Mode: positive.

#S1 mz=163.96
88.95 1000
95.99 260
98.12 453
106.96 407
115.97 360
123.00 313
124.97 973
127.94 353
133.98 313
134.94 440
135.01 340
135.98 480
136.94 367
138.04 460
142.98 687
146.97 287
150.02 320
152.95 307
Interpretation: Reads as inorganic or metal-containing ion. RT = 95 s

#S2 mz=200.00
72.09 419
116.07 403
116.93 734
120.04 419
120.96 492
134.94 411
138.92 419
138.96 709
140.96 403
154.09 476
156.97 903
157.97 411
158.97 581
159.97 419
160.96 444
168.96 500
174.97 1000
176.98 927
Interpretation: Reads as inorganic or metal-containing ion. RT = 207 s

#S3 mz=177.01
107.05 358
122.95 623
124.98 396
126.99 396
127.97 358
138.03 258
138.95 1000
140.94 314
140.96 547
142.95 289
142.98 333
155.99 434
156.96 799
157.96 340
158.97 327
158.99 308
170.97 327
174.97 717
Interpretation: Reads as inorganic or metal-containing ion. RT = 162 s

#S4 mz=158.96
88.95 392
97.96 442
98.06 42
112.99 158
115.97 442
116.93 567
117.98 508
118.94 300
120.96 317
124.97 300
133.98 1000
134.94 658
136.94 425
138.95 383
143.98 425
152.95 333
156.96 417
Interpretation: Reads as inorganic or metal-containing ion. RT = 85 s

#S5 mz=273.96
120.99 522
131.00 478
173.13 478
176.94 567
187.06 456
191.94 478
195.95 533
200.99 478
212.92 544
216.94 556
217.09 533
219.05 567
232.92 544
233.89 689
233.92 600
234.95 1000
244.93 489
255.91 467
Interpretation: Reads as inorganic or metal-containing ion. RT = 178 s

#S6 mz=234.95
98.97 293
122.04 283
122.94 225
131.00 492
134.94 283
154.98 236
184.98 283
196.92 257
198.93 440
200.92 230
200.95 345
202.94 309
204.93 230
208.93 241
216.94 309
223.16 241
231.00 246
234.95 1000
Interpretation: Reads as inorganic or metal-containing ion. RT = 99 s

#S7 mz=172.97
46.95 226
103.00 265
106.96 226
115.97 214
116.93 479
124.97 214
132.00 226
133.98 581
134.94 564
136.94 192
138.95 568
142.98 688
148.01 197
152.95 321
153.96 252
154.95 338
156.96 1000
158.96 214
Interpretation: Reads as inorganic or metal-containing ion. RT = 108 s

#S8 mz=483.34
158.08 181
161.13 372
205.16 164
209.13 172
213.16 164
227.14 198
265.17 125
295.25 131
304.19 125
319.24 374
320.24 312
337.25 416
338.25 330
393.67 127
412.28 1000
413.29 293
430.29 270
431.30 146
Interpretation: Likely glycocholic acid, CC(CCC(=O)NCC(=O)O)C1CCC2C3C(O)CC4CC(O)CCC4(C)C3CC(O)C12C or a close isomer (C26H43NO6, [M+NH4]+). Likely class: Steroids and steroid derivatives. RT = 287 s.
Ranked candidates for C26H43NO6 [M+NH4]+: glycocholic acid, CC(CCC(=O)NCC(=O)O)C1CCC2C3C(O)CC4CC(O)CCC4(C)C3CC(O)C12C, p=9% | CC(CCC(=O)NCC(=O)O)C1CCC2C3CC(O)C4CC(O)CCC4(C)C3CC(O)C12C, p=9% | CC(CCC(=O)NCC(=O)O)C1CCC2C3CC(O)C4C(O)CCCC4(C)C3CC(O)C12C, p=5% | glycohyocholic acid, CC(CCC(=O)NCC(=O)O)C1CCC2C3C(O)C(O)C4CC(O)CCC4(C)C3CCC12C, p=3% | not listed, p=74%

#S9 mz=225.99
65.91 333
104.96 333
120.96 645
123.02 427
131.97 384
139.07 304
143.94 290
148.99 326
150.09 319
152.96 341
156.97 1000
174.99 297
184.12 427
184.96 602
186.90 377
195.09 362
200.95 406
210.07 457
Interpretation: Reads as inorganic or metal-containing ion. RT = 236 s

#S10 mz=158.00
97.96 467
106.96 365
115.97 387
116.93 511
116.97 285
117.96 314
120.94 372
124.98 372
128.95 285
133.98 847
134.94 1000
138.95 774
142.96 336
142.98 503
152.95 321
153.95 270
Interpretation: Reads as inorganic or metal-containing ion. RT = 227 s

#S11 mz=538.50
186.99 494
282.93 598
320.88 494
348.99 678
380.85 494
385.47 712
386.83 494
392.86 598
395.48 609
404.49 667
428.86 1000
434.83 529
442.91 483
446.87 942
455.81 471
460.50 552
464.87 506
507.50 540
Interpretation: Reads as inorganic or metal-containing ion. RT = 183 s

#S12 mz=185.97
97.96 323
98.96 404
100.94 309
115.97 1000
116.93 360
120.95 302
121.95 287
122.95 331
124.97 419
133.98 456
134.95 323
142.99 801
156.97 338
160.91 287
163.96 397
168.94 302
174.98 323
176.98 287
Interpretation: Reads as inorganic or metal-containing ion. RT = 171 s

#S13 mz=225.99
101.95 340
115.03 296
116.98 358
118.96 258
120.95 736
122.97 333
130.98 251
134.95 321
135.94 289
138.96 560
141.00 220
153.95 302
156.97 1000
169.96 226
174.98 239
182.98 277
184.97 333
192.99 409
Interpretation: Reads as inorganic or metal-containing ion. RT = 101 s

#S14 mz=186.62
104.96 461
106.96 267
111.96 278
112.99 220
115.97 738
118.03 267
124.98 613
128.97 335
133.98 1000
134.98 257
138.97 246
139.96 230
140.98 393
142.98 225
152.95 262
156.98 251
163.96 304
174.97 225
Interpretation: Reads as inorganic or metal-containing ion. RT = 172 s

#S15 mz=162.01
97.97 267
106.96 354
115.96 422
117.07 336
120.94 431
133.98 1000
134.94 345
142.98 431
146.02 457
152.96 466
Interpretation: Reads as inorganic or metal-containing ion. RT = 88 s

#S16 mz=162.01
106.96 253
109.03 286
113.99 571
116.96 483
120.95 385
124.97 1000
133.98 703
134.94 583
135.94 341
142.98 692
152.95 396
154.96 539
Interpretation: Reads as inorganic or metal-containing ion. RT = 161 s

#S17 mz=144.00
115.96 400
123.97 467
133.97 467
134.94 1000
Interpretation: Reads as inorganic or metal-containing ion. RT = 193 s

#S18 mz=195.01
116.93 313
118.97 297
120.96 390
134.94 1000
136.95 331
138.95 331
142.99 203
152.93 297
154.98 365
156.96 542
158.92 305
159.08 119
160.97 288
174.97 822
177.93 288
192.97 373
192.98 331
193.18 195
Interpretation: Reads as inorganic or metal-containing ion. RT = 118 s

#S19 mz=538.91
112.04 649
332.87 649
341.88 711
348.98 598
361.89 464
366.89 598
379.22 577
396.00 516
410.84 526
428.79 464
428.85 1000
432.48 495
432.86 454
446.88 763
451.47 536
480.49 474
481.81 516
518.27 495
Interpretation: Reads as inorganic or metal-containing ion. RT = 159 s

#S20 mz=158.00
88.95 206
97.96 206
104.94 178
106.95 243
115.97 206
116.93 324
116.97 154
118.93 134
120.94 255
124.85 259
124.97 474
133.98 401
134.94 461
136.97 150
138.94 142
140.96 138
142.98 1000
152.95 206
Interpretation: Reads as inorganic or metal-containing ion. RT = 94 s

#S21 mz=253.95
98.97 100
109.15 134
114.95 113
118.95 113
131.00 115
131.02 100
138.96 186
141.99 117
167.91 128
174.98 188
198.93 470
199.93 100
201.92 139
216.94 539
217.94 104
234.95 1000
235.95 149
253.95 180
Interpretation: Reads as inorganic or metal-containing ion. RT = 95 s

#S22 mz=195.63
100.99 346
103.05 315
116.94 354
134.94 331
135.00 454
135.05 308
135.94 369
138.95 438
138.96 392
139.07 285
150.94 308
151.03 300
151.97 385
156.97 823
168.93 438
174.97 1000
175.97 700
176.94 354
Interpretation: Reads as inorganic or metal-containing ion. RT = 179 s

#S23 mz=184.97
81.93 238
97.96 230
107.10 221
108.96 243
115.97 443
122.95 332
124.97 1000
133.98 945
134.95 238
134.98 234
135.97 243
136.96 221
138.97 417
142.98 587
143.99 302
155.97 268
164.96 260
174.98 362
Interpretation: Reads as inorganic or metal-containing ion. RT = 84 s

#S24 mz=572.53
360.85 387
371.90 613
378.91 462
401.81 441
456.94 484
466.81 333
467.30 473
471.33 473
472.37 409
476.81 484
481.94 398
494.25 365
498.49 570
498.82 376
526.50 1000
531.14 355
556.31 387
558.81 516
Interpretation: Reads as inorganic or metal-containing ion. RT = 120 s

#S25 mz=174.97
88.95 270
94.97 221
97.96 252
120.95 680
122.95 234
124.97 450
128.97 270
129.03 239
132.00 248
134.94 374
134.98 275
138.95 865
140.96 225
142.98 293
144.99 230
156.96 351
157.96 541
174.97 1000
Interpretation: Reads as inorganic or metal-containing ion. RT = 76 s

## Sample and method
Study organism: Bryozoan and Tunicates
Mass spectrometer: maXis
Preparation in this study: Invertebrate extracts analysed by UPLC-MS/MS on a maXis instrument.
Study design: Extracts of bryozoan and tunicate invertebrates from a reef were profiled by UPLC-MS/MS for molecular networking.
Method: UPLC-MS/MS, maXis
Material: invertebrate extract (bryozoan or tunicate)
Study: Moorea Reef Invertebrate Interactions UPLC MS/MS
